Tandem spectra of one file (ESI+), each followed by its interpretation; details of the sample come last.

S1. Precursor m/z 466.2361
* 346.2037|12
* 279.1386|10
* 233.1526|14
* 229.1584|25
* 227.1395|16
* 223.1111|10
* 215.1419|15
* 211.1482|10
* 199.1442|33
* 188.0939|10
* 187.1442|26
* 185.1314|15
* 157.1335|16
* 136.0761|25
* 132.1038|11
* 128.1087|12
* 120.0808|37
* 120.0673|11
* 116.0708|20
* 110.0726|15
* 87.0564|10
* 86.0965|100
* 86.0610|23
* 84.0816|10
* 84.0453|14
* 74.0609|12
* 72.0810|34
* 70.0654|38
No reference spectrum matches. Formula: undetermined. By mass alone: 120.0808 C8H10N+, 116.0708 C5H10NO2+, 87.0564 C3H7N2O+, 86.0965 C5H12N+, 86.0610 C4H8NO+, 84.0816 C5H10N+, 84.0453 C4H6NO+, 74.0609 C3H8NO+, 72.0810 C4H10N+, 70.0654 C4H8N+. Often a marker: 120.0808 (phenylalanine immonium), 86.0965 (leucine or isoleucine immonium), 70.0654 (proline immonium); isomers are possible. Eluted at 76 s.

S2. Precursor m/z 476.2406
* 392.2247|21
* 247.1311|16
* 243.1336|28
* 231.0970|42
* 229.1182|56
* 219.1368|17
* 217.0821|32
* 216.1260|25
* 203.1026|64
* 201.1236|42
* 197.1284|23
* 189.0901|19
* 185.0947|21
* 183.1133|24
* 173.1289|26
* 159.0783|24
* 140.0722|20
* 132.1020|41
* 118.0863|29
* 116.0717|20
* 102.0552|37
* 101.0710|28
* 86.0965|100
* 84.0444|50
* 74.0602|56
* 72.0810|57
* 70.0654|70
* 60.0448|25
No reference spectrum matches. Formula: undetermined. By mass alone: 118.0863 C5H12NO2+, 116.0717 C5H10NO2+, 102.0552 C4H8NO2+, 101.0710 C4H9N2O+, 86.0965 C5H12N+, 84.0444 C4H6NO+, 74.0602 C3H8NO+, 72.0810 C4H10N+, 70.0654 C4H8N+, 60.0448 C2H6NO+. Often a marker: 86.0965 (leucine or isoleucine immonium), 84.0444 (glutamate or glutamine fragment), 70.0654 (proline immonium); isomers are possible. Eluted at 76 s.

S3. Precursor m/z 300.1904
* 300.1911|16 <precursor>
* 230.1579|9
* 229.1545|68 <C11H21N2O3+ loss of C3H5NO>
* 227.1756|8 <C12H23N2O2+ loss of C2H3NO2>
* 199.1807|17 <C11H23N2O+ loss of C3H3NO3>
* 189.1234|10 <C8H17N2O3+ loss of C6H9NO>
* 187.1080|7 <C8H15N2O3+ loss of C6H11NO>
* 185.1645|6 <C10H21N2O+ loss of C4H5NO3>
* 183.1497|4
* 176.0704|3
* 170.1003|3
* 169.0971|29 <C8H13N2O2+ loss of C6H13NO2>
* 142.1062|3
* 141.1024|41 <C7H13N2O+ loss of C7H13NO3>
* 136.0618|3
* 132.1022|4 <C6H14NO2+ loss of C8H12N2O2>
* 129.1026|5 <C6H13N2O+ loss of C8H13NO3>
* 120.0809|5 <C8H10N+ loss of C6H16N2O4>
* 116.0706|10 <C5H10NO2+ loss of C9H16N2O2>
* 110.0709|3
* 86.0965|87 <C5H12N+>
* 85.0284|7 <C4H5O2+>
* 84.0809|6 <C5H10N+>
* 84.0445|5 <C4H6NO+>
* 72.0810|20 <C4H10N+>
* 71.0687|5
* 70.0654|100 <C4H8N+>
* 69.0701|3
Tentatively Ala-Pro-Ile, CCC(C)C(NC(=O)C1CCCN1C(=O)C(C)N)C(=O)O or a related isomer (C14H25N3O4, [M+H]+). Class: Carboxylic acids and derivatives. Eluted at 76 s.
Structure candidates for C14H25N3O4 [M+H]+, most likely first: Ala-Pro-Ile, CCC(C)C(NC(=O)C1CCCN1C(=O)C(C)N)C(=O)O, p=0.11 | Ala-Pro-Leu, CC(C)CC(NC(=O)C1CCCN1C(=O)C(C)N)C(=O)O, p=0.05 | none of these, p=0.84

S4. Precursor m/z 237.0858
* 213.9231|6
* 175.1217|3
* 166.0863|20 <C9H12NO2+ loss of C2HNO2>
* 163.0585|14
* 162.0549|100 <C9H8NO2+ loss of C2H5NO2>
* 153.0407|19
* 147.1128|6
* 139.0505|5 <C6H7N2O2+ loss of C5H6O2>
* 136.0772|2
* 130.0879|4
* 129.1022|9
* 121.0842|4
* 121.0492|3
* 121.0285|13 <C7H5O2+ loss of C4H8N2O2>
* 120.0809|39 <C8H10N+ loss of C3H3NO4>
* 120.0445|36 <C7H6NO+ loss of C4H7NO3>
* 110.0724|4
* 105.0346|3
* 86.0965|23
* 84.0809|12 <C5H10N+ loss of C6H3NO4>
* 84.0451|3
* 74.0609|3
* 72.0810|16
* 70.0654|12 <C4H8N+ loss of C7H5NO4>
* 69.0707|3
* 57.0343|2
* 56.0500|4
[M+H]+ of C11H12N2O4, probably 2-[(4-acetamidobenzoyl)amino]acetic acid, CC(=O)Nc1ccc(C(=O)NCC(=O)O)cc1. Class: Benzene and substituted derivatives. Eluted at 77 s.
Structure candidates for C11H12N2O4 [M+H]+, most likely first: 2-[(4-acetamidobenzoyl)amino]acetic acid, CC(=O)Nc1ccc(C(=O)NCC(=O)O)cc1, p=0.71 | none of these, p=0.29

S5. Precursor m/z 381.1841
* 297.1441|9 <C14H21N2O5+ loss of CH8O4>
* 261.1440|15 <C11H21N2O5+ loss of C4H8O4>
* 243.1335|19 <C11H19N2O4+ loss of C4H10O5>
* 219.1369|28 <C14H19O2+ loss of CH10N2O7>
* 215.1396|9 <C10H19N2O3+ loss of C5H10O6>
* 201.1236|27 <C9H17N2O3+ loss of C6H12O6>
* 197.1287|15 <C10H17N2O2+ loss of C5H12O7>
* 177.1048|17
* 173.1285|100 <C8H17N2O2+>
* 173.0924|22 <C7H13N2O3+>
* 166.0861|9 <C9H12NO2+>
* 159.0787|9
* 136.0759|33 <C8H10NO+>
* 132.1021|30 <C6H14NO2+>
* 129.1024|14 <C6H13N2O+>
* 128.1073|9 <C7H14NO+>
* 120.0809|59 <C8H10N+>
* 116.0707|11 <C5H10NO2+>
* 110.0713|11
* 102.0550|24 <C4H8NO2+>
* 101.0710|15 <C4H9N2O+>
* 86.0965|44 <C5H12N+>
* 85.0292|11 <C4H5O2+>
* 84.0444|16 <C4H6NO+>
* 74.0602|20 <C3H8NO+>
* 72.0810|34 <C4H10N+>
* 70.0654|41 <C4H8N+>
* 60.0448|14 <C2H6NO+>
Ion C15H29N2O9+, likely [M+H]+ of C15H28N2O9; structure open. This scan alone may not settle the call. Eluted at 77 s.

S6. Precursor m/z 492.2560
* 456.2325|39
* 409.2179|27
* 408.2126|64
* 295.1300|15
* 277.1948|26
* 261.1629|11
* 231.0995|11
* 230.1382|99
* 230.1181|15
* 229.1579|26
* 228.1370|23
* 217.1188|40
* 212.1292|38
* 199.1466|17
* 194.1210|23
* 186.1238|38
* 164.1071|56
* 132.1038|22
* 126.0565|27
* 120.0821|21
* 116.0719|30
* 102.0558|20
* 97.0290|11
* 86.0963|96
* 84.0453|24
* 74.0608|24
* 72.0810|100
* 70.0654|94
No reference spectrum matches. Ranked ion formulas (unconfirmed): C24H39NNaO8+, score 0.12. By mass alone: 116.0719 C5H10NO2+, 102.0558 C4H8NO2+, 86.0963 C5H12N+, 84.0453 C4H6NO+, 74.0608 C3H8NO+, 72.0810 C4H10N+, 70.0654 C4H8N+. Often a marker: 86.0963 (leucine or isoleucine immonium), 84.0453 (glutamate or glutamine fragment), 70.0654 (proline immonium); isomers are possible. Eluted at 77 s.

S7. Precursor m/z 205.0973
* 189.0740|13
* 188.0706|85 <C11H10NO2+ loss of NH3>
* 179.0533|7
* 178.0498|100
* 170.0598|3
* 159.0915|7 <C10H11N2+ tryptophan immonium>
* 147.0636|7
* 146.0600|64 <C9H8NO+ loss of C2H5NO>
* 144.0808|10 <C10H10N+ loss of CH3NO2>
* 132.0808|4
* 132.0444|3
* 118.0651|7 <C8H8N+ loss of C3H5NO2>
[M+H]+ of C11H12N2O2, probably Tryptophan, NC(Cc1c[nH]c2ccccc12)C(=O)O. Class: Indoles and derivatives. Eluted at 80 s.
Structure candidates for C11H12N2O2 [M+H]+, most likely first: Tryptophan, NC(Cc1c[nH]c2ccccc12)C(=O)O, p=0.88 | none of these, p=0.12

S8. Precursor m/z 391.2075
* 391.2069|10 <precursor>
* 373.1967|25 <C17H29N2O7+ loss of H2O>
* 357.2010|21
* 356.1891|21
* 355.1859|93 <C17H27N2O6+ loss of 2 H2O>
* 339.1909|13
* 337.1750|10 <C17H25N2O5+ loss of 3 H2O>
* 309.1797|69 <C16H25N2O4+ loss of CH6O4>
* 308.1673|22
* 307.1641|100 <C16H23N2O4+ loss of CH8O4>
* 242.1018|10 <C11H16NO5+ loss of C6H15NO3>
* 231.1415|12
* 230.1383|91 <C11H20NO4+ loss of C6H11NO4>
* 229.1543|24 <C11H21N2O3+ loss of C6H10O5>
* 216.1228|14 <C10H18NO4+ loss of C7H13NO4>
* 212.1281|18 <C11H18NO3+ loss of C6H13NO5>
* 210.1124|18 <C11H16NO3+ loss of C6H15NO5>
* 194.1176|9 <C11H16NO2+ loss of C6H15NO6>
* 189.1234|14 <C8H17N2O3+>
* 164.1069|31 <C10H14NO+>
* 150.0913|21 <C9H12NO+>
* 149.0233|37 <C8H5O3+>
* 126.0550|29 <C6H8NO2+>
* 116.0706|38 <C5H10NO2+>
* 86.0964|27 <C5H12N+>
* 84.0444|12 <C4H6NO+>
* 72.0810|21 <C4H10N+>
* 70.0654|10 <C4H8N+>
Ion C17H31N2O8+, likely [M+H]+ of C17H30N2O8; structure open. Eluted at 80 s.
Structure candidates for C17H30N2O8 [M+H]+, most likely first: CC(C)CC(NCC(=O)C(O)C(O)C(O)CO)C(=O)N1CCCC1C(=O)O (in silico), p=0.17 | CCC(C)C(NCC(=O)C(O)C(O)C(O)CO)C(=O)N1CCCC1C(=O)O (in silico), p=0.03 | none of these, p=0.80

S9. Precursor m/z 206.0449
* 206.0448|100 <precursor>
* 189.0741|8
* 188.0707|29
* 179.0533|12
* 178.0499|100 <C9H8NO3+ loss of CO>
* 159.0915|3
* 147.0636|5
* 146.0601|25
* 144.0809|4
* 132.0444|3
* 118.0651|3
[M+H]+ of C10H7NO4, probably xanthurenic acid, O=C(O)c1cc(O)c2cccc(O)c2n1. Class: Quinolines and derivatives. Eluted at 81 s.
Structure candidates for C10H7NO4 [M+H]+, most likely first: xanthurenic acid, O=C(O)c1cc(O)c2cccc(O)c2n1, p=0.75 | none of these, p=0.25

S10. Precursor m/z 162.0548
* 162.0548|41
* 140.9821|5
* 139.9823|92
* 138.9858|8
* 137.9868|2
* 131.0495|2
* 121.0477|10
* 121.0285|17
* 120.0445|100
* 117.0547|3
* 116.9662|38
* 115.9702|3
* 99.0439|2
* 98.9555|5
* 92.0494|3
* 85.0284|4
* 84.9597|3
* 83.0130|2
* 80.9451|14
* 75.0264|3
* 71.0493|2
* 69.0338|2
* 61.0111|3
[M+H-H2O]+ of C9H9NO3, probably 4-Acetamidobenzoic acid, CC(=O)Nc1ccc(C(=O)O)cc1. Eluted at 82 s.

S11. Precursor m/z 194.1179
* 194.1177|100 <precursor>
* 175.1209|2
* 172.9545|5
* 170.9754|3
* 150.0564|3
* 149.9627|3
* 147.1141|3
* 144.1021|5 <C7H14NO2+ loss of C4H2>
* 138.0552|12 <C7H8NO2+ loss of C4H8>
* 136.0493|5
* 135.0441|50 <C8H7O2+ loss of C3H9N>
* 134.0614|4
* 130.0881|4
* 129.1040|5
* 120.0808|11 <C8H10N+ loss of C3H6O2>
* 120.0453|3 <C7H6NO+ loss of C4H10O>
* 116.0718|3 <C5H10NO2+ loss of C6H6>
* 110.0721|3
* 107.0503|3 <C7H7O+ loss of C4H9NO>
* 106.0663|4 <C7H8N+ loss of C4H8O2>
* 94.0660|4 <C6H8N+ loss of C5H8O2>
* 93.0706|2
* 86.0964|11 <C5H12N+ loss of C6H4O2>
* 84.0808|19 <C5H10N+ loss of C6H6O2>
* 72.0809|7 <C4H10N+ loss of C7H6O2>
* 70.0654|11 <C4H8N+ loss of C7H8O2>
* 69.0704|2
* 58.0655|17 <C3H8N+ loss of C8H8O2>
Ion C11H16NO2+, likely [M+H]+ of C11H15NO2; structure open. Eluted at 82 s.
Structure candidates for C11H15NO2 [M+H]+, most likely first: Butyl 4-aminobenzoate, CCCCOC(=O)c1ccc(N)cc1, p=0.20 | 4-(Butylamino)benzoic acid, CCCCNc1ccc(C(=O)O)cc1, p=0.06 | none of these, p=0.74

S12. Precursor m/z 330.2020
* 330.2013|17 <precursor>
* 250.1435|24 <C14H20NO3+ loss of CH8N2O2>
* 232.1322|8 <C14H18NO2+ loss of CH10N2O3>
* 229.1543|45 <C11H21N2O3+ loss of C4H7NO2>
* 227.1754|7 <C12H23N2O2+ loss of C3H5NO3>
* 217.1182|20 <C9H17N2O4+ loss of C6H11NO>
* 215.1030|12 <C9H15N2O4+ loss of C6H13NO>
* 201.0871|10 <C8H13N2O4+ loss of C7H15NO>
* 199.1806|18 <C11H23N2O+ loss of C4H5NO4>
* 199.1080|15 <C9H15N2O3+ loss of C6H13NO2>
* 187.1468|12 <C14H19+ loss of CH9N3O5>
* 187.1079|22 <C8H15N2O3+ loss of C7H13NO2>
* 186.1238|13 <C8H16N3O2+ loss of C7H12O3>
* 173.0920|16 <C7H13N2O3+ loss of C8H15NO2>
* 171.1127|18 <C8H15N2O2+ loss of C7H13NO3>
* 169.0970|8 <C8H13N2O2+ loss of C7H15NO3>
* 155.0815|9 <C7H11N2O2+ loss of C8H17NO3>
* 132.1021|11 <C6H14NO2+ loss of C9H14N2O3>
* 129.1024|21 <C6H13N2O+>
* 127.0866|7 <C6H11N2O+>
* 116.0706|19 <C5H10NO2+>
* 110.0713|8 <C5H8N3+>
* 102.0550|10 <C4H8NO2+>
* 86.0964|100 <C5H12N+>
* 84.0445|9 <C4H6NO+>
* 74.0602|12 <C3H8NO+>
* 72.0810|56 <C4H10N+>
* 70.0654|82 <C4H8N+>
Ion C15H28N3O5+, likely [M+H]+ of C15H27N3O5; structure open. Eluted at 82 s.

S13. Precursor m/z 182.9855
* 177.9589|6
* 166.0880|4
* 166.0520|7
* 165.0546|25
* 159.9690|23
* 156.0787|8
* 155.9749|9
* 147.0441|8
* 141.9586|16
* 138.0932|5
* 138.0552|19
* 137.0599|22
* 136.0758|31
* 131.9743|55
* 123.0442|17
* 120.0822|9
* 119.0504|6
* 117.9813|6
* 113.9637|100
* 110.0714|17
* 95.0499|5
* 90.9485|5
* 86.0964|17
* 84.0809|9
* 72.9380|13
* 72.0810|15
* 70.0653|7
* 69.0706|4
Reads as iron adduct ion (FeC5H7N2O2+). Eluted at 82 s.

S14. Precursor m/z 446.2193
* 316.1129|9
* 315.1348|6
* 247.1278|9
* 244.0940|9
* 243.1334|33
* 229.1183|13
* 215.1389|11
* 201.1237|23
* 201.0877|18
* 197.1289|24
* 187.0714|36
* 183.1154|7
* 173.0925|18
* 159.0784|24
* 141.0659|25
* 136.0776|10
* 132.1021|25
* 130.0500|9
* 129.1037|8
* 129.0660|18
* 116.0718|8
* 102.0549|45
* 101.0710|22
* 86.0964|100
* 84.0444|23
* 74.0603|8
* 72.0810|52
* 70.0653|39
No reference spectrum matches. Ranked ion formulas (unconfirmed): C25H28N5O3+, score 0.10. By mass alone: 130.0500 C5H8NO3+, 116.0718 C5H10NO2+, 102.0549 C4H8NO2+, 101.0710 C4H9N2O+, 86.0964 C5H12N+, 84.0444 C4H6NO+, 74.0603 C3H8NO+, 72.0810 C4H10N+, 70.0653 C4H8N+. Often a marker: 86.0964 (leucine or isoleucine immonium), 84.0444 (glutamate or glutamine fragment), 70.0653 (proline immonium); isomers are possible. Eluted at 83 s.

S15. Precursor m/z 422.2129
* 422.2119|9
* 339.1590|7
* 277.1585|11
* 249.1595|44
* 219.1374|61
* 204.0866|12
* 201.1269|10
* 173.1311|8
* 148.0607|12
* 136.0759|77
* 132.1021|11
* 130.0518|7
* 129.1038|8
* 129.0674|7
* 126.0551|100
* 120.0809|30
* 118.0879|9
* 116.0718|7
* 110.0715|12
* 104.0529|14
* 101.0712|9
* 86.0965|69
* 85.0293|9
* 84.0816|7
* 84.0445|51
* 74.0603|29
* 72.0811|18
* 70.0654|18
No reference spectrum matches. Ranked ion formulas (unconfirmed): C17H32N3O9+, score 0.09. By mass alone: 120.0809 C8H10N+, 116.0718 C5H10NO2+, 101.0712 C4H9N2O+, 86.0965 C5H12N+, 85.0293 C4H5O2+, 84.0816 C5H10N+, 84.0445 C4H6NO+, 74.0603 C3H8NO+, 72.0811 C4H10N+, 70.0654 C4H8N+. Often a marker: 120.0809 (phenylalanine immonium), 86.0965 (leucine or isoleucine immonium), 84.0445 (glutamate or glutamine fragment); isomers are possible. Eluted at 83 s.

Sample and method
Source: Mus musculus
Mass spectrometer: Q-Exactive
Preparation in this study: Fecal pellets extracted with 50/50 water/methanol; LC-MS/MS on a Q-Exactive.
This injection: extract: 50/50 water/methanol; cage: 8; setting: On counter; latitude and longitude as deposited: 32.84 N, 117.26 W; material: feces; dose: 6 weeks; time: collection 7; medium: high-fat diet; treatment: room air control; genotype: LDLR knockout
Title: Mouse Fecal Metabolites
